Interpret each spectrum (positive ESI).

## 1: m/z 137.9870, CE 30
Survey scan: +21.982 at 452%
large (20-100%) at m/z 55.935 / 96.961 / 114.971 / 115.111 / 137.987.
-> Reads as inorganic or metal-containing ion. tR 0.2 min.

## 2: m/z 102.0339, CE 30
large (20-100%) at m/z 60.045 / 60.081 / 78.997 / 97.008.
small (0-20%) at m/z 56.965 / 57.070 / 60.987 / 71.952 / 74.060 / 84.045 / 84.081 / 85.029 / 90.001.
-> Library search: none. Formula: undetermined. The spectrum may be mixed. tR 0.3 min.

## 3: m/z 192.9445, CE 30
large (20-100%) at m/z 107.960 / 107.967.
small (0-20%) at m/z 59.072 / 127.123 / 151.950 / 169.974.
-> Reads as inorganic or metal-containing ion. tR 0.6 min.

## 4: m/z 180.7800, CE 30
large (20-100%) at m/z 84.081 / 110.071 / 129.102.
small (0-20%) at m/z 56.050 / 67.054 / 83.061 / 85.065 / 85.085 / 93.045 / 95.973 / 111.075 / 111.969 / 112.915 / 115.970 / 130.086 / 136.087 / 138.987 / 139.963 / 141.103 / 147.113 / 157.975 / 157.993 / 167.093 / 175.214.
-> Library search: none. Formula: undetermined. tR 0.8 min.

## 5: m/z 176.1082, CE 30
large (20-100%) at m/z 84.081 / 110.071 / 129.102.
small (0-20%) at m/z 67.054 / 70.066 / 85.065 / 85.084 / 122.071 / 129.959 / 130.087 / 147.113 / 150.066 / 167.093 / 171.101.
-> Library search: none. Formula: undetermined. By mass alone: 84.081 C5H10N+, 67.054 C5H7+. Often a marker: 84.081 (lysine or pipecolate immonium); isomers are possible. tR 0.8 min.

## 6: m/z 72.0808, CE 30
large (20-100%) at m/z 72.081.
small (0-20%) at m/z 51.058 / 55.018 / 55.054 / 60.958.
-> Composition C4H10N+; not identified further. May be an in-source fragment. tR 0.8 min.

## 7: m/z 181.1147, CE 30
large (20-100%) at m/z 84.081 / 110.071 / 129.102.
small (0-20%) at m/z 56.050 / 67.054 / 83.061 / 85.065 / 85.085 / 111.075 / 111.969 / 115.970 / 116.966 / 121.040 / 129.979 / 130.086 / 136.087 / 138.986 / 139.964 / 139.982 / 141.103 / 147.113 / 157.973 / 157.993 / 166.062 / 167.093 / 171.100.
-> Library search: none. Formula: undetermined. The spectrum may be mixed. tR 0.8 min.

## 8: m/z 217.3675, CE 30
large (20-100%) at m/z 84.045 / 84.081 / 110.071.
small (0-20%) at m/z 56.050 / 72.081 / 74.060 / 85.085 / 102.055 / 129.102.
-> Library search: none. Formula: undetermined. tR 0.8 min.

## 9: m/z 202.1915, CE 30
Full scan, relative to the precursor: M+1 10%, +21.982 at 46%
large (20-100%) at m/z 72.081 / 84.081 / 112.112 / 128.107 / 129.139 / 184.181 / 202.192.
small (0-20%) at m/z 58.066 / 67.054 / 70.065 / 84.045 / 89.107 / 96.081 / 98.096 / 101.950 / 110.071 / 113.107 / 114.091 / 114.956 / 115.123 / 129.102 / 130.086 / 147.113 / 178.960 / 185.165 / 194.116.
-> Tentatively 3-[4-(3-aminopropylamino)butylamino]propanal, NCCCNCCCCNCCC=O (C10H23N3O, [M+H]+). tR 0.8 min.
Candidates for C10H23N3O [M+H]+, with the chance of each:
  3-[4-(3-aminopropylamino)butylamino]propanal, NCCCNCCCCNCCC=O 0.62
  none of these 0.38
Annotated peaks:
  58.066: C3H8N+
  72.081: C4H10N+
  84.045: C4H6NO+
  84.081: C5H10N+
  112.112: C7H14N+
  113.107: C6H13N2+
  115.123: C6H15N2+
  128.107: C7H14NO+
  129.102: C6H13N2O+
  129.139: C7H17N2+
  184.181: C10H22N3+
  185.165: C10H21N2O+
  202.192: C10H24N3O+ (precursor)

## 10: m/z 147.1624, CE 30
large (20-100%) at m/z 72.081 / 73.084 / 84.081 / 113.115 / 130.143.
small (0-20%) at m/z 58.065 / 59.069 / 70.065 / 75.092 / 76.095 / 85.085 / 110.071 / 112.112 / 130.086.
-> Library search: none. Formula: undetermined. By mass alone: 75.092 C3H11N2+, 72.081 C4H10N+, 58.065 C3H8N+. The spectrum may be mixed. tR 0.8 min.

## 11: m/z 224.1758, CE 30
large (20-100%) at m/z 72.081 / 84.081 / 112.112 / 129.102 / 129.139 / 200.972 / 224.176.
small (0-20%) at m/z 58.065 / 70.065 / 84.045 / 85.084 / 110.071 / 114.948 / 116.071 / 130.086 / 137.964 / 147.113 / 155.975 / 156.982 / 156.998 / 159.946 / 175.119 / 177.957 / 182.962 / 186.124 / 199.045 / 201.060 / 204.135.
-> Tentative composition C12H22N3O+. The spectrum may be mixed. tR 0.8 min.
Annotated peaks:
  58.065: C3H8N+
  70.065: C4H8N+
  72.081: C4H10N+
  84.081: C5H10N+
  110.071: C5H8N3+
  112.112: C7H14N+
  129.102: C6H13N2O+
  129.139: C7H17N2+
  224.176: C12H22N3O+ (precursor)

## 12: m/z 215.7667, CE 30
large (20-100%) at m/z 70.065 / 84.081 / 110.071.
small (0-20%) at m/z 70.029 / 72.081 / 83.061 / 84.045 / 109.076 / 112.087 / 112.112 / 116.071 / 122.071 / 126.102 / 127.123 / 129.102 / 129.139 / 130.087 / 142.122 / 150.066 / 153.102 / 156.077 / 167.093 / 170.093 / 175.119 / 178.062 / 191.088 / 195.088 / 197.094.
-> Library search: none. Formula: undetermined. The spectrum may be mixed. tR 0.8 min.

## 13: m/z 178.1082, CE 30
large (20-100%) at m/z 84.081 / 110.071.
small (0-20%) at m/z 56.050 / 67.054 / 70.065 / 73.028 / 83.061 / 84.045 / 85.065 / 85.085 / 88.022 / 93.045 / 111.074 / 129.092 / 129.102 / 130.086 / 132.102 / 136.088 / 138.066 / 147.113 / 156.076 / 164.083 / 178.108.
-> C7H16NO4+; most likely C7H15NO4 as [M+H]+. No structure assigned. tR 0.8 min.
Annotated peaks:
  67.054: C5H7+
  70.065: C4H8N+
  84.045: C4H6NO+
  84.081: C5H10N+
  85.065: C5H9O+
  130.086: C6H12NO2+
  132.102: C6H14NO2+
  178.108: C7H16NO4+ (precursor)

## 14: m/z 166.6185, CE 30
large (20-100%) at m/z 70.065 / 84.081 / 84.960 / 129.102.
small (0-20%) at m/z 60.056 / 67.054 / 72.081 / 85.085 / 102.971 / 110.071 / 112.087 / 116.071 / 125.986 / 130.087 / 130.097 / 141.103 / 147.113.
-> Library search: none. Formula: undetermined. tR 0.8 min.

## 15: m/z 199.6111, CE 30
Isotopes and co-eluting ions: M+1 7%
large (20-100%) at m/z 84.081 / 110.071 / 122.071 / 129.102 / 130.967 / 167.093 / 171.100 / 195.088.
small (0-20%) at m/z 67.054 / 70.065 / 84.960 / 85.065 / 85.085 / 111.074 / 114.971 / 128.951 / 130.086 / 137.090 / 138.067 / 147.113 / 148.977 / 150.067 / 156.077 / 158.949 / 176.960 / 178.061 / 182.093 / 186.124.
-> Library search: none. Formula: undetermined. tR 0.8 min.

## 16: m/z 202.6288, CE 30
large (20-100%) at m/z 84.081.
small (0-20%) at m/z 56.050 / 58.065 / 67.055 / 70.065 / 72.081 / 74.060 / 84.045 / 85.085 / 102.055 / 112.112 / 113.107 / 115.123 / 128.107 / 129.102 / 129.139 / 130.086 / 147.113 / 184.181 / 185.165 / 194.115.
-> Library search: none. Formula: undetermined. The spectrum may be mixed. tR 0.8 min.

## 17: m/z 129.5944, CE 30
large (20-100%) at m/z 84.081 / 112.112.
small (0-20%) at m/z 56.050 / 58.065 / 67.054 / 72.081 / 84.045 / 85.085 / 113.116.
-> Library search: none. Formula: undetermined. The spectrum may be mixed. tR 0.8 min.

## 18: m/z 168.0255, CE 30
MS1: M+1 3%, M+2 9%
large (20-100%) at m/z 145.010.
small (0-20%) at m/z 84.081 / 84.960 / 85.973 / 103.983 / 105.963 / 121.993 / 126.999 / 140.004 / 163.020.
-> Probably not a sample metabolite as such: magnesium adduct ion, MgC4H6N3O3+. tR 0.9 min.

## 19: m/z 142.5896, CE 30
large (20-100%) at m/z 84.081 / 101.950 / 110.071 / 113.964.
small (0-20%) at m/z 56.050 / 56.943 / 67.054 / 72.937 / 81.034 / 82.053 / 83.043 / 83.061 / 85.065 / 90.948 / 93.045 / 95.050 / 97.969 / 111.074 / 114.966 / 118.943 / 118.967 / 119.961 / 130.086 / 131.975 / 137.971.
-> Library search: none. Formula: undetermined. The spectrum may be mixed. tR 0.9 min.

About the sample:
Acquired on: Thermo Q Exactive Orbitrap
Study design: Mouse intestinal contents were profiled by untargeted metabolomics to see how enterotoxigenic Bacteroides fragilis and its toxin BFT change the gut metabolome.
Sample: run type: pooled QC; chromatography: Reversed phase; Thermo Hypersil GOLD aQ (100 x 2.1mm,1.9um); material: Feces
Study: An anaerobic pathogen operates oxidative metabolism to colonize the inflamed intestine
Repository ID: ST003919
